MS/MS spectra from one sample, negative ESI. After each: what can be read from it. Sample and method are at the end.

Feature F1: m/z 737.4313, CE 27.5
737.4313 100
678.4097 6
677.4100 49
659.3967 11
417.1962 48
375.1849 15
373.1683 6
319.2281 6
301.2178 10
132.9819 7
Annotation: Neutral losses: C2H4O2 to 677.4100.

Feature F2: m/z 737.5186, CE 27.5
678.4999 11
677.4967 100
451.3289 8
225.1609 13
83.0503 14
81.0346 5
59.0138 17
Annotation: Neutral losses: C2H4O2 to 677.4967. Fragments with one fitting formula: 83.0503 C5H7O-, 81.0346 C5H5O-, 59.0138 C2H3O2-.

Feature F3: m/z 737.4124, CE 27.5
737.4114 100 precursor
278.2212 4
277.2173 57 C18H29O2-
197.1184 48 C11H17O3-
179.1077 8 C11H15O2-
161.0971 4 C11H13O-
151.1132 3 C10H15O-
71.0136 5 C3H3O2-
69.0345 4 C4H5O-
59.0138 7 C2H3O2-
Annotation: C39H61O13-; most likely C39H62O13 as [M-H]-. No structure assigned.

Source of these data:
Organism listed for the study: Sagittaria trifolia
MS platform: Q Exactive
Dataset: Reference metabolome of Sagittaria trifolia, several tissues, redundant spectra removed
